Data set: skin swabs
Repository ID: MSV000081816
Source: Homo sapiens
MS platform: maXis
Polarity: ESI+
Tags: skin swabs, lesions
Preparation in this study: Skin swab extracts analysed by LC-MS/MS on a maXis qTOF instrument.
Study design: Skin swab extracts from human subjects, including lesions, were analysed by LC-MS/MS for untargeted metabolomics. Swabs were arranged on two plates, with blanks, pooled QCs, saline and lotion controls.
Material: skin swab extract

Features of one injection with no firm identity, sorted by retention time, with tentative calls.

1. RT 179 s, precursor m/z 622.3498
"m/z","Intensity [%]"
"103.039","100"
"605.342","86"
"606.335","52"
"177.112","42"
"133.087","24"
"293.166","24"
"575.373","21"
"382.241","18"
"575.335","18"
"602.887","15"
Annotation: No annotation.

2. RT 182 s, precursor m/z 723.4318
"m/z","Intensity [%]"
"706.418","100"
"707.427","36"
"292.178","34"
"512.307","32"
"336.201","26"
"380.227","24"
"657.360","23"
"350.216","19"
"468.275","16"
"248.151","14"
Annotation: Ion formula probably C32H67O17+. A better scan would help confirm this. Some main peaks are unassigned, so the spectrum may be mixed.

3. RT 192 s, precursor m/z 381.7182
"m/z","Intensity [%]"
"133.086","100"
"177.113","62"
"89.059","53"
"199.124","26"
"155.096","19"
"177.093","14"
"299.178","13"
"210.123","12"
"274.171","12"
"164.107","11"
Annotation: By mass alone: 89.059 C4H9O2+. Possible markers: 89.059 (polyethylene glycol unit).

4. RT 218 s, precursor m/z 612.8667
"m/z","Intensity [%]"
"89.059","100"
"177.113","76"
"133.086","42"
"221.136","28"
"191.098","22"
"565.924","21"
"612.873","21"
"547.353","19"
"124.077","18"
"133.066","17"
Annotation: By mass alone: 89.059 C4H9O2+. Possible markers: 89.059 (polyethylene glycol unit).

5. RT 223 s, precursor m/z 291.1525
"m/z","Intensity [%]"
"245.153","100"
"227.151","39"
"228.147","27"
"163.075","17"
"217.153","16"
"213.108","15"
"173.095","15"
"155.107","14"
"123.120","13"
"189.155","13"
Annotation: Mass differences fit C2H2O3 to 217.153, C6H6 to 213.108.

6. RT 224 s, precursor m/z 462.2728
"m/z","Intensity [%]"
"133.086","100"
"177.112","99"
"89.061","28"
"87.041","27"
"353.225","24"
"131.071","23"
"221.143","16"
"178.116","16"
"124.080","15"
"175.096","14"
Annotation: By mass alone: 89.061 C4H9O2+. Possible markers: 89.061 (polyethylene glycol unit).

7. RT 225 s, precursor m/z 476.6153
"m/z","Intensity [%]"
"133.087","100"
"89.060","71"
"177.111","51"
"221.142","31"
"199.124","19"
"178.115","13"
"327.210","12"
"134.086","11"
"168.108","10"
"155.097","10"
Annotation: By mass alone: 89.060 C4H9O2+. Possible markers: 89.060 (polyethylene glycol unit).

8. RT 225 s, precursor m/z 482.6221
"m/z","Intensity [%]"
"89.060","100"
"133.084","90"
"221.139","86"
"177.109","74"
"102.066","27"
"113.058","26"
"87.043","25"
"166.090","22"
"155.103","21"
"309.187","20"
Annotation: By mass alone: 89.060 C4H9O2+, 87.043 C4H7O2+. Possible markers: 89.060 (polyethylene glycol unit).

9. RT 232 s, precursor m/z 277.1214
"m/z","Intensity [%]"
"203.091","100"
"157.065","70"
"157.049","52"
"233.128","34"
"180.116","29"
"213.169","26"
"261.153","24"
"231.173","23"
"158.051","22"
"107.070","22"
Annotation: Tentative formulas, best first: C12H22O5P+, score 0.10.

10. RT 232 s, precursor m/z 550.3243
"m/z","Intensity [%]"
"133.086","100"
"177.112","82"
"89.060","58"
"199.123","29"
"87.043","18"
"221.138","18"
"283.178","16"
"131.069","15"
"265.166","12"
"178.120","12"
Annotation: By mass alone: 89.060 C4H9O2+, 87.043 C4H7O2+. Possible markers: 89.060 (polyethylene glycol unit).

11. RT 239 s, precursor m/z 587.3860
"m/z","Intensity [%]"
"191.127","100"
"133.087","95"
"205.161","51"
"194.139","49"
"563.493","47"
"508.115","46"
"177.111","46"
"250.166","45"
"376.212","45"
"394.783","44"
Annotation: Unassigned.

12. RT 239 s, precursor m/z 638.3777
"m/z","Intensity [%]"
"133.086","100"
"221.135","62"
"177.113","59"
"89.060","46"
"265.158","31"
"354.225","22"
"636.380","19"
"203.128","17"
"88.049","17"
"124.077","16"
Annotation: By mass alone: 89.060 C4H9O2+. Possible markers: 89.060 (polyethylene glycol unit).

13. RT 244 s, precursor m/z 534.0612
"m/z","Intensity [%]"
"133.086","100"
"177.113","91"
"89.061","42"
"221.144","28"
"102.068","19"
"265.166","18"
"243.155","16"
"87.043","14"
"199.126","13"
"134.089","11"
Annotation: By mass alone: 89.061 C4H9O2+, 87.043 C4H7O2+. Possible markers: 89.061 (polyethylene glycol unit).

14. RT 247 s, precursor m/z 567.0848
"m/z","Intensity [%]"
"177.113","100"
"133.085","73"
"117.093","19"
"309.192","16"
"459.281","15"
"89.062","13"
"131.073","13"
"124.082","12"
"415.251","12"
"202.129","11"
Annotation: By mass alone: 117.093 C6H13O2+.

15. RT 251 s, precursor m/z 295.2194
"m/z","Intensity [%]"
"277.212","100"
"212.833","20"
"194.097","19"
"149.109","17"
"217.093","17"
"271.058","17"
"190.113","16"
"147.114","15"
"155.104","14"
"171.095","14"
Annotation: Tentative formulas, best first: C13H31N2O5+, score 0.10.

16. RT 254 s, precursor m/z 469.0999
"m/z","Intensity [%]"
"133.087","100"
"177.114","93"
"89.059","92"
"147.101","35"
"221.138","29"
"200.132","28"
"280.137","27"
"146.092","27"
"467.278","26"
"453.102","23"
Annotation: By mass alone: 89.059 C4H9O2+. Possible markers: 89.059 (polyethylene glycol unit).

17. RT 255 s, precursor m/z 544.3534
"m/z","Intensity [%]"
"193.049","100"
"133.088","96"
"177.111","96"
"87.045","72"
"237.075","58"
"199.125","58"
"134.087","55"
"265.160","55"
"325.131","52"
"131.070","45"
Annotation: By mass alone: 87.045 C4H7O2+.

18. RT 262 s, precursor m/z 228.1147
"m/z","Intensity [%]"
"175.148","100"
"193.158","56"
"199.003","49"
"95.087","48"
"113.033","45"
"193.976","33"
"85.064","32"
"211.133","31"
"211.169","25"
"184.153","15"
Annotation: By mass alone: 95.087 C7H11+.

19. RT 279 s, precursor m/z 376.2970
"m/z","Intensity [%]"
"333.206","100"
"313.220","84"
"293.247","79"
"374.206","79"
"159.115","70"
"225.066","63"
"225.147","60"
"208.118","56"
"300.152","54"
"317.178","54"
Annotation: No confident match or formula.

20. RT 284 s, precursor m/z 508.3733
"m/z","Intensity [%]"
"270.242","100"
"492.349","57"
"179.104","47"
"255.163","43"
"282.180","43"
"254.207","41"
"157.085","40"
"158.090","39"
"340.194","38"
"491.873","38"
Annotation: No annotation.

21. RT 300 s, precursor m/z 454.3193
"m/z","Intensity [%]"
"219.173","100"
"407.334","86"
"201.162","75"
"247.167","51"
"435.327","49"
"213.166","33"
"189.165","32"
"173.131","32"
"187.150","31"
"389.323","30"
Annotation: Unassigned.

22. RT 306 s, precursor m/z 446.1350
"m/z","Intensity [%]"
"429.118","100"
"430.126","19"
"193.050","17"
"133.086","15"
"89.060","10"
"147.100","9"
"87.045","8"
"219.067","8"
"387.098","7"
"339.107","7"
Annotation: By mass alone: 89.060 C4H9O2+, 87.045 C4H7O2+.

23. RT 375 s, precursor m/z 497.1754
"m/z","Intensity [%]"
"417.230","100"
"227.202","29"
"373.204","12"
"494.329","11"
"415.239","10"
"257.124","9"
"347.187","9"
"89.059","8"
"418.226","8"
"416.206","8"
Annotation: By mass alone: 89.059 C4H9O2+.

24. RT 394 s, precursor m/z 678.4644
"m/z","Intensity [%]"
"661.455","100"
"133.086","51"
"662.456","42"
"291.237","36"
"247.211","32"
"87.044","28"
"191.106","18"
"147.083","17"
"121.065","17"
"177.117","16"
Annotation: By mass alone: 87.044 C4H7O2+.

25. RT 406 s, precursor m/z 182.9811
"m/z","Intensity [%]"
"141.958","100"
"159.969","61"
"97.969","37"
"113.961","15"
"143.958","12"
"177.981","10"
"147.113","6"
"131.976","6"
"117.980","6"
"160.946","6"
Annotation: Likely inorganic or metal-containing ion.

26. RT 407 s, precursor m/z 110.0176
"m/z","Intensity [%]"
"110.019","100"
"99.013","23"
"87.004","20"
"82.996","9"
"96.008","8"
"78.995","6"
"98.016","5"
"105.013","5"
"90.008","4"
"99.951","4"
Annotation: Reads as magnesium adduct ion (MgC2H7O2Na+).

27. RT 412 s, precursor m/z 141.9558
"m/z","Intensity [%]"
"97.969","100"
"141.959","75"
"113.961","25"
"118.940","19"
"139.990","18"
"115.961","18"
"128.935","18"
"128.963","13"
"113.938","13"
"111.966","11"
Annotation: Likely inorganic or metal-containing ion. A better scan would help confirm this.

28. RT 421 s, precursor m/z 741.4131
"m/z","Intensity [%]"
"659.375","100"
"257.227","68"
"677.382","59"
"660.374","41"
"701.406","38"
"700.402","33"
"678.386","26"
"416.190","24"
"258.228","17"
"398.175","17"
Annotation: No annotation.

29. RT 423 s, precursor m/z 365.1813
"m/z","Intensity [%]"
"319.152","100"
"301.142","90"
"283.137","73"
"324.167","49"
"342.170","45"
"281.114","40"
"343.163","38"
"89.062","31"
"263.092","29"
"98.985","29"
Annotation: No annotation.

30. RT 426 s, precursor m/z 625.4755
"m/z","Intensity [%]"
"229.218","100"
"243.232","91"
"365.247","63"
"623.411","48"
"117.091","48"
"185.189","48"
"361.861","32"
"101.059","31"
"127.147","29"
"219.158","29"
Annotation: By mass alone: 127.147 C9H19+.

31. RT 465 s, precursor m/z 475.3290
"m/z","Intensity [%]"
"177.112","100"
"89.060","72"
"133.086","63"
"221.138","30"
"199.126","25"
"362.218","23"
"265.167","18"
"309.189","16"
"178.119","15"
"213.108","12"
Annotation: By mass alone: 89.060 C4H9O2+. Possible markers: 89.060 (polyethylene glycol unit).

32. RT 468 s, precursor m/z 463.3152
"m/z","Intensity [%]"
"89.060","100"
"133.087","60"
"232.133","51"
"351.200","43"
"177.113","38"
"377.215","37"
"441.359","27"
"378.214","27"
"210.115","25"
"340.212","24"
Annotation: By mass alone: 89.060 C4H9O2+. Possible markers: 89.060 (polyethylene glycol unit).

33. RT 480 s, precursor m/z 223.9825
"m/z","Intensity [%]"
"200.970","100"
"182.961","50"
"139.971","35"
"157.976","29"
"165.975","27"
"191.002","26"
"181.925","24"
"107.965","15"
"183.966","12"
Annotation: Likely inorganic or metal-containing ion. A better scan would help confirm this.

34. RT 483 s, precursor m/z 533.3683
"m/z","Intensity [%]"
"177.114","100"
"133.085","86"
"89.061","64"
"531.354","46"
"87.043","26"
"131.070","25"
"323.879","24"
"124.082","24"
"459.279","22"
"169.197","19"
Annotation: By mass alone: 89.061 C4H9O2+, 87.043 C4H7O2+. Possible markers: 89.061 (polyethylene glycol unit).
